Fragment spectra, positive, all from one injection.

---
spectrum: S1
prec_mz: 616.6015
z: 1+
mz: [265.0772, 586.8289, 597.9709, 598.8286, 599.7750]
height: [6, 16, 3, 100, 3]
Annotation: Composition C41H78NO2+; not identified further. A better scan would help confirm this. Some main peaks are unassigned, so the spectrum may be mixed. RT = 63.3 min

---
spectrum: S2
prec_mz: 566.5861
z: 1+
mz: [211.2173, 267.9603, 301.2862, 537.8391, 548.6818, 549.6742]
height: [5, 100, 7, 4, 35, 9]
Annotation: Tentative composition C37H76NO2+. RT = 63.0 min

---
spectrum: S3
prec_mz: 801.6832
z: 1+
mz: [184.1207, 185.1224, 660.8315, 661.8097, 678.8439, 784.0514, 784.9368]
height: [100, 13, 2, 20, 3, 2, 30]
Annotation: Tentative composition C46H94N2O6P+. (p = 0.57). RT = 62.7 min

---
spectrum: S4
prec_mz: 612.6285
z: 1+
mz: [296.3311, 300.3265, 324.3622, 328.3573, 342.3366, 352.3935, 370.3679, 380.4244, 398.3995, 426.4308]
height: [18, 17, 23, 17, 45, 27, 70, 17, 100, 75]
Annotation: Fragments: 426.4308 C27H56NO2+, 398.3995 C25H52NO2+, 370.3679 C23H48NO2+, 352.3935 C24H50N+, 342.3366 C21H44NO2+, 324.3622 C22H46N+. Tentative composition C39H82NO3+. (p = 0.56). RT = 63.4 min

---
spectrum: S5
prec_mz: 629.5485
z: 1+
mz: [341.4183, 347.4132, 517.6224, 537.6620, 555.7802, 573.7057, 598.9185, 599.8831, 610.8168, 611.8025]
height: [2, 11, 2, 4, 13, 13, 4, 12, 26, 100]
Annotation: Reads as inorganic or metal-containing ion. A better scan would help confirm this. (p = 0.78). RT = 62.7 min

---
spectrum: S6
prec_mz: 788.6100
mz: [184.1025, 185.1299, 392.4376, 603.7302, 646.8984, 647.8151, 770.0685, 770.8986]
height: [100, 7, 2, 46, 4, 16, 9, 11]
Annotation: Tentative composition C44H87NO8P+. A better scan would help confirm this. RT = 63.9 min

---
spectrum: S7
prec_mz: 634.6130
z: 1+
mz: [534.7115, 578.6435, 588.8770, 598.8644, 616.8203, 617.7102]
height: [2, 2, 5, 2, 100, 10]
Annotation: Reads as inorganic or metal-containing ion. (p = 0.80). RT = 63.3 min

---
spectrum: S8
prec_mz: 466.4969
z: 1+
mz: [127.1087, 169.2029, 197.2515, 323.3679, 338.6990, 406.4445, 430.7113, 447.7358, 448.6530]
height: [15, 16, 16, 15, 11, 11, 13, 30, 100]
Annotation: Tentative composition C31H64NO+. A better scan would help confirm this. RT = 63.1 min

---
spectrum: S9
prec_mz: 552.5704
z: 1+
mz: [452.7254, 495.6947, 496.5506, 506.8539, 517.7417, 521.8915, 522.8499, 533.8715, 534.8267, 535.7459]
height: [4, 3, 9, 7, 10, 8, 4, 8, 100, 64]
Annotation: Tentative composition C36H74NO2+. RT = 62.9 min

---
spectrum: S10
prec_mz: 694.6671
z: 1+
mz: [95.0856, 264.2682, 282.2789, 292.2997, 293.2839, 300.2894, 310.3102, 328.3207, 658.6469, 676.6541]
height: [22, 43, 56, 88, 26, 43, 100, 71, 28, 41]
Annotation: Losses from the precursor: 2 H2O to 658.6469. C44H88NO4+; most likely C44H87NO4 as [M+H]+. No structure assigned. Class: Sphingolipids. (p = 0.71). RT = 62.9 min

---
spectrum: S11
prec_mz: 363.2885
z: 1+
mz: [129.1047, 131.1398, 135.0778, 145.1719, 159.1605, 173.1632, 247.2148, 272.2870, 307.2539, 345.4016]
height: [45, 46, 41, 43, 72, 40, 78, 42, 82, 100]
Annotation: Composition C23H39O3+; not identified further. A better scan would help confirm this. Some main peaks are unassigned, so the spectrum may be mixed. RT = 63.7 min

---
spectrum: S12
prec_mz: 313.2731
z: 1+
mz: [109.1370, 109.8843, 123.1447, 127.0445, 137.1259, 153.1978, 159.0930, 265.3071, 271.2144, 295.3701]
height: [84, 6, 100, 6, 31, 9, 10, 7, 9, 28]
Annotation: Composition C19H37O3+; not identified further. A better scan would help confirm this. RT = 63.9 min

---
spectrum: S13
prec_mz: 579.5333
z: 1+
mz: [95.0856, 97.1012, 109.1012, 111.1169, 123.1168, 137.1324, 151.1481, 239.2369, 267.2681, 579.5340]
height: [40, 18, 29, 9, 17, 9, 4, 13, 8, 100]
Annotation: Tentative composition C37H71O4+. RT = 63.8 min

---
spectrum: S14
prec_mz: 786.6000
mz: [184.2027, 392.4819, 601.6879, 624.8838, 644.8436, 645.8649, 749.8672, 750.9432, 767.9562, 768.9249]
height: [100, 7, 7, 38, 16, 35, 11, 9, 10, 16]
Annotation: Tentative composition C44H85NO8P+. Some main peaks are unassigned, so the spectrum may be mixed. RT = 62.8 min

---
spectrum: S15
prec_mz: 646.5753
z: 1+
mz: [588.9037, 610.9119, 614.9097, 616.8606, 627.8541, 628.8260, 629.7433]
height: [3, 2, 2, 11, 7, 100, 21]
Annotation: Reads as inorganic or metal-containing ion. (p = 0.80). RT = 63.7 min

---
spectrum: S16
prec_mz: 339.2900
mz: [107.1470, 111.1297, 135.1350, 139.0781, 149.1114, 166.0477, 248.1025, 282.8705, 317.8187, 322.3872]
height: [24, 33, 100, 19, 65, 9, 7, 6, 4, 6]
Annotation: Composition C21H39O3+; not identified further. A better scan would help confirm this. Some main peaks are unassigned, so the spectrum may be mixed. RT = 63.8 min

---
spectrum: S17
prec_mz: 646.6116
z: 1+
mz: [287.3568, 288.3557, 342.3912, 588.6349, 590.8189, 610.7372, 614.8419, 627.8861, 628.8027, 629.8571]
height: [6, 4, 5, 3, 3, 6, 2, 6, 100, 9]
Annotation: Composition C42H80NO3+; not identified further. A better scan would help confirm this. Some main peaks are unassigned, so the spectrum may be mixed. RT = 62.7 min

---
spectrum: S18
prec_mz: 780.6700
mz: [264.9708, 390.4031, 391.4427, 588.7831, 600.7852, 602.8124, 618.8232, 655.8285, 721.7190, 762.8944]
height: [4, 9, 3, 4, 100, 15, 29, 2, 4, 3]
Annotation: Composition C47H90NO7+; not identified further. A better scan would help confirm this. Some main peaks are unassigned, so the spectrum may be mixed. RT = 63.1 min

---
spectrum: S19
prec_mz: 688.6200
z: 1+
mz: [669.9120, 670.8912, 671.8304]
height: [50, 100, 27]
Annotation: Reads as inorganic or metal-containing ion. A better scan would help confirm this. (p = 0.78). RT = 63.2 min

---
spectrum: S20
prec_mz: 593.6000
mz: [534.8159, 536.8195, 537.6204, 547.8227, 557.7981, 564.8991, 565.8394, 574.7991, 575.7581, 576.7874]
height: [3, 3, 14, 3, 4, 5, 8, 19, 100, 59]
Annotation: Composition C38H77N2O2+; not identified further. A better scan would help confirm this. RT = 63.2 min

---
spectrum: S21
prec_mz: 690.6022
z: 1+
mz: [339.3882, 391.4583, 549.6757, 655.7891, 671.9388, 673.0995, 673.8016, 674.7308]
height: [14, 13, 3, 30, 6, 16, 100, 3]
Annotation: Composition C43H80NO5+; not identified further. A better scan would help confirm this. Some main peaks are unassigned, so the spectrum may be mixed. RT = 63.5 min

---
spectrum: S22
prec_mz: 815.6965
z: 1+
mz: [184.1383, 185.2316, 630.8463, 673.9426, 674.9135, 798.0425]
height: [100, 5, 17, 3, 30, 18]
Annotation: Tentative composition C47H96N2O6P+. (p = 0.51). RT = 63.3 min

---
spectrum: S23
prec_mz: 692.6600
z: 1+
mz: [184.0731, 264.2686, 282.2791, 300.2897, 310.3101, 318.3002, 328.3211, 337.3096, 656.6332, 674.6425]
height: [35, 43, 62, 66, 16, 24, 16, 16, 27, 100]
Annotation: Reads as inorganic or metal-containing ion. A better scan would help confirm this. (p = 0.76). RT = 63.5 min

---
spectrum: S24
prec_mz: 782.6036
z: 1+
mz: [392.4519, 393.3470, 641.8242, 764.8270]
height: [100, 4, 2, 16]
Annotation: Tentative composition C45H85NO7P+. A better scan would help confirm this. Some main peaks are unassigned, so the spectrum may be mixed. RT = 62.7 min

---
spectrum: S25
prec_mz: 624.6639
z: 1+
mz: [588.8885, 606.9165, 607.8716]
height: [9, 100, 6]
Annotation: Tentative composition C41H86NO2+. A better scan would help confirm this. RT = 63.2 min

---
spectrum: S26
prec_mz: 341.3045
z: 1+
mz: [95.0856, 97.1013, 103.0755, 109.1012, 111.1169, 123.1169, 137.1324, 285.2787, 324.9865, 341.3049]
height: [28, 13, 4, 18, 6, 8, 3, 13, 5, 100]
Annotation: Likely the lipid MG 18:0 (C21H42O4, [M+H-H2O]+). (p = 0.82). RT = 63.8 min

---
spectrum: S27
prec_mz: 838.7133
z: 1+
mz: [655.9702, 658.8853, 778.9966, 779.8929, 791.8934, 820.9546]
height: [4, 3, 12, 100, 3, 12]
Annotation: Tentative composition C50H96NO8+. Another ion of the same compound would help confirm this. Some main peaks are unassigned, so the spectrum may be mixed. RT = 63.8 min

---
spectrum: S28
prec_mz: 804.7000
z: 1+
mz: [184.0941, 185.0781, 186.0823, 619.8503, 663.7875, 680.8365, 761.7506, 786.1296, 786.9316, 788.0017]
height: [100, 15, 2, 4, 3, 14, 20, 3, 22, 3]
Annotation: Tentative composition C46H96N2O6P+. The selected precursor is its M+1 isotope peak. RT = 63.6 min

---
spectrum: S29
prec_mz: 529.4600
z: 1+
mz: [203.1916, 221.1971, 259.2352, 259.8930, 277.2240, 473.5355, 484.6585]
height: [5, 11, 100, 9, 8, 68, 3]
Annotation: Composition C35H61O3+; not identified further. A better scan would help confirm this. Some main peaks are unassigned, so the spectrum may be mixed. RT = 63.7 min

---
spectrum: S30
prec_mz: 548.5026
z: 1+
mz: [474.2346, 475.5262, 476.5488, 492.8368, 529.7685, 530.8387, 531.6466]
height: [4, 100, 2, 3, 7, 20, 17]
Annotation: Reads as inorganic or metal-containing ion. (p = 0.80). RT = 62.8 min

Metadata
Species: Homo sapiens
MS platform: LTQ Orbitrap Velos
Method: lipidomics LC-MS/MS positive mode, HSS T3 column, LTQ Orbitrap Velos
Time: 24 h
Treatment: mock infection
Material: primary human airway epithelial cells
Dataset: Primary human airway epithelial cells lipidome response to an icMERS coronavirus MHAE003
